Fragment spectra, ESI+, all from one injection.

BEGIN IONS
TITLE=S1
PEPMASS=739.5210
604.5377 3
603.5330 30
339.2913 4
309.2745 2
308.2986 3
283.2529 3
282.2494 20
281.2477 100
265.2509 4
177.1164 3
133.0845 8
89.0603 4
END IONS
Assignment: Ion formula probably C38H75O13+. This ion alone may not settle the call. RT = 8.3 min.
Peak assignments: 281.2477: C18H33O2+

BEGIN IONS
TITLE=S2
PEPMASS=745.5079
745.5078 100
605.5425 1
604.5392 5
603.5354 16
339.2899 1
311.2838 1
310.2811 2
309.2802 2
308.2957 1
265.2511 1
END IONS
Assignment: Ion formula C38H74NaO12+; adduct and structure open. This ion alone may not settle the call. RT = 9.0 min

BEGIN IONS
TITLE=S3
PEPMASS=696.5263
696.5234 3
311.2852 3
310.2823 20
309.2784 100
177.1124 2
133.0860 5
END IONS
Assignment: Tentatively CCCCCCCCC=CCCCCCCCC(=O)OCCOCCOCCOCCOCCOCCOCCOCCOCCO or a related isomer (C36H70O11, [M+NH4]+). Likely class: Fatty Acyls. RT = 9.0 min.
Peak assignments: 696.5234: C36H74NO11+ precursor; 309.2784: C20H37O2+; 133.0860: C6H13O3+
Candidates for C36H70O11 [M+NH4]+, with the chance of each: CCCCCCCCC=CCCCCCCCC(=O)OCCOCCOCCOCCOCCOCCOCCOCCOCCO: 64%; something else: 36%

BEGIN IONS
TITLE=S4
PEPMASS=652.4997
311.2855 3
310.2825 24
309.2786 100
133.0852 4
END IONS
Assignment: Tentatively CCCCCCCCC=CCCCCCCCC(=O)OCCOCCOCCOCCOCCOCCOCCOCCO or a related isomer (C34H66O10, [M+NH4]+). Likely class: Fatty Acyls. RT = 9.0 min.
Peak assignments: 309.2786: C20H37O2+
Candidates for C34H66O10 [M+NH4]+, with the chance of each: CCCCCCCCC=CCCCCCCCC(=O)OCCOCCOCCOCCOCCOCCOCCOCCO: 58%; something else: 42%

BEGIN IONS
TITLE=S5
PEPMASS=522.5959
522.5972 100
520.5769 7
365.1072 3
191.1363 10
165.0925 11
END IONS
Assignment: Ion formula probably C36H76N+. RT = 9.2 min

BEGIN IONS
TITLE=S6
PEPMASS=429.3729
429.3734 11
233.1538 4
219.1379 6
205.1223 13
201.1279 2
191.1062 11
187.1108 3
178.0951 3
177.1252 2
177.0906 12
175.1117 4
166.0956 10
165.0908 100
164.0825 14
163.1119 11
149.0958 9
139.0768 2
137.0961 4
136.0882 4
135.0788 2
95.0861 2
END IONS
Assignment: C29H49O2+; most likely C29H48O2 as [M+H]+. No structure assigned. Likely class: Prenol lipids. RT = 9.9 min.
Peak assignments: 429.3734: C29H49O2+ precursor; 219.1379: C14H19O2+; 205.1223: C13H17O2+; 191.1062: C12H15O2+; 177.0906: C11H13O2+; 165.0908: C10H13O2+; 164.0825: C10H12O2+•; 163.1119: C11H15O+; 149.0958: C10H13O+; 137.0961: C9H13O+
Candidates for C29H48O2 [M+H]+, with the chance of each: C=C(C)CCCC(C)CCCC(C)CCCC1(C)CCc2c(C)c(O)c(C)c(C)c2O1: 30%; C=C(C)C(CCC(C)CCCC(C)C)CCC1(C)CCc2c(C)c(O)c(C)c(C)c2O1: 3%; something else: 67%

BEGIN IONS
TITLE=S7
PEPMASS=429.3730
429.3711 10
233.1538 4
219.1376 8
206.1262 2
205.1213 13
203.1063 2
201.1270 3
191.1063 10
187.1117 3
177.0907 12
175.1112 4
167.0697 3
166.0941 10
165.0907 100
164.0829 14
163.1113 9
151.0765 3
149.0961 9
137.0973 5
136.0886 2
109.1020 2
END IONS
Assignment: C29H49O2+; most likely C29H48O2 as [M+H]+. No structure assigned. Likely class: Prenol lipids. RT = 10.4 min.
Peak assignments: 429.3711: C29H49O2+ precursor; 219.1376: C14H19O2+; 191.1063: C12H15O2+; 177.0907: C11H13O2+; 175.1112: C12H15O+; 165.0907: C10H13O2+; 164.0829: C10H12O2+•; 163.1113: C11H15O+; 149.0961: C10H13O+
Candidates for C29H48O2 [M+H]+, with the chance of each: C=C(C)CCCC(C)CCCC(C)CCCC1(C)CCc2c(C)c(O)c(C)c(C)c2O1: 30%; C=C(C)C(CCC(C)CCCC(C)C)CCC1(C)CCc2c(C)c(O)c(C)c(C)c2O1: 3%; something else: 67%

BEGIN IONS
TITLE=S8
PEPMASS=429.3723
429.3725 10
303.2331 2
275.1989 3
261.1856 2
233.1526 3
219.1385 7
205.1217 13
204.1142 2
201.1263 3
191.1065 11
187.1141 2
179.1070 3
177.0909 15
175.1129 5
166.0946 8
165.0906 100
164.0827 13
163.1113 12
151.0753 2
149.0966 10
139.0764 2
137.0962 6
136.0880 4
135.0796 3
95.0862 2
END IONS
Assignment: C29H49O2+; most likely C29H48O2 as [M+H]+. No structure assigned. Likely class: Prenol lipids. RT = 10.9 min.
Peak assignments: 429.3725: C29H49O2+ precursor; 219.1385: C14H19O2+; 205.1217: C13H17O2+; 191.1065: C12H15O2+; 177.0909: C11H13O2+; 165.0906: C10H13O2+; 164.0827: C10H12O2+•; 163.1113: C11H15O+; 149.0966: C10H13O+; 137.0962: C9H13O+
Candidates for C29H48O2 [M+H]+, with the chance of each: C=C(C)CCCC(C)CCCC(C)CCCC1(C)CCc2c(C)c(O)c(C)c(C)c2O1: 30%; C=C(C)C(CCC(C)CCCC(C)C)CCC1(C)CCc2c(C)c(O)c(C)c(C)c2O1: 3%; something else: 67%

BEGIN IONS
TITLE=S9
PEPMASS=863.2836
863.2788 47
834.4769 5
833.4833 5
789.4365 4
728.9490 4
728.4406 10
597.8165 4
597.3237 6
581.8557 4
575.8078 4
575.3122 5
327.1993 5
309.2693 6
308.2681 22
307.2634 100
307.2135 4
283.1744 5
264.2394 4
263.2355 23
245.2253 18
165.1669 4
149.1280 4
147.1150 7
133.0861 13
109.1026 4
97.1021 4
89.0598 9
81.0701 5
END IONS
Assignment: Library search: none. Formula: undetermined. By mass alone: 133.0861 C6H13O3+, 89.0598 C4H9O2+, 81.0701 C6H9+. RT = 11.8 min

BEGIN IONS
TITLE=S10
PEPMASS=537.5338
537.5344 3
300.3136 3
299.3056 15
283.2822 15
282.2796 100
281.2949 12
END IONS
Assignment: Tentatively N-[2-(hexadecanoylamino)ethyl]hexadecanamide, CCCCCCCCCCCCCCCC(=O)NCCNC(=O)CCCCCCCCCCCCCCC or a related isomer (C34H68N2O2, [M+H]+). Likely class: Fatty Acyls. RT = 12.0 min.
Peak assignments: 537.5344: C34H69N2O2+ precursor; 299.3056: C18H39N2O+; 282.2796: C18H36NO+; 281.2949: C18H37N2+
Candidates for C34H68N2O2 [M+H]+, with the chance of each: N-[2-(hexadecanoylamino)ethyl]hexadecanamide, CCCCCCCCCCCCCCCC(=O)NCCNC(=O)CCCCCCCCCCCCCCC: 68%; something else: 32%

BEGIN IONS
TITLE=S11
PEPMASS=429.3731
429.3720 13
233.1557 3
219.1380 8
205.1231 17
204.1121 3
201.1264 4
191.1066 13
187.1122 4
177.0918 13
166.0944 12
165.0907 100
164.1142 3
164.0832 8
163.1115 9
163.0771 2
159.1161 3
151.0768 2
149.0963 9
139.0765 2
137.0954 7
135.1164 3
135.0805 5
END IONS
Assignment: C29H49O2+; most likely C29H48O2 as [M+H]+. No structure assigned. Likely class: Prenol lipids. RT = 13.2 min.
Peak assignments: 429.3720: C29H49O2+ precursor; 219.1380: C14H19O2+; 205.1231: C13H17O2+; 191.1066: C12H15O2+; 187.1122: C13H15O+; 177.0918: C11H13O2+; 165.0907: C10H13O2+; 163.1115: C11H15O+; 149.0963: C10H13O+; 137.0954: C9H13O+; 135.0805: C9H11O+
Candidates for C29H48O2 [M+H]+, with the chance of each: C=C(C)CCCC(C)CCCC(C)CCCC1(C)CCc2c(C)c(O)c(C)c(C)c2O1: 30%; C=C(C)C(CCC(C)CCCC(C)C)CCC1(C)CCc2c(C)c(O)c(C)c(C)c2O1: 3%; something else: 67%

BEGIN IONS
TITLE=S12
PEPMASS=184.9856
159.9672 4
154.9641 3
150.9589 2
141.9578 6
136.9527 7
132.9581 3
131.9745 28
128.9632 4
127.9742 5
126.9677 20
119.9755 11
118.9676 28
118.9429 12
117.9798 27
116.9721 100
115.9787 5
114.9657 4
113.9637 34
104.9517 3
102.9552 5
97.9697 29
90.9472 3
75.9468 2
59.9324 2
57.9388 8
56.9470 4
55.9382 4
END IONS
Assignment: Reads as inorganic or metal-containing ion. RT = 13.3 min

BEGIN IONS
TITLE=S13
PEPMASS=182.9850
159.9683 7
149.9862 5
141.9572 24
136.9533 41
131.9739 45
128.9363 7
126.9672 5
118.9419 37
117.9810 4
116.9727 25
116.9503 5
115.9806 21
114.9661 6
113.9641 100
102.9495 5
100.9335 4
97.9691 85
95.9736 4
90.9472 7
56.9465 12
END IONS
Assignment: Reads as inorganic or metal-containing ion. RT = 13.5 min

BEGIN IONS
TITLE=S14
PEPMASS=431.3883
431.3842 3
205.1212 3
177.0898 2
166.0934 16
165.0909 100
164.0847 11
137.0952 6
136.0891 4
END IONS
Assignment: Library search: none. Formula candidates: C29H51O2+, score 0.61. If right, neutral C29H50O2, [M+H]+. Under C29H51O2+: fragments: 165.0909 C10H13O2+, 137.0952 C9H13O+. RT = 13.7 min

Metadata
Source given for the study: food metagenome
Instrument: maXis
Method: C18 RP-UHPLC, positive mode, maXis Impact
Extract: ethanol
Material: Infant_formula_NFS
Study: GFOP - Food - Plate8 normalLQ
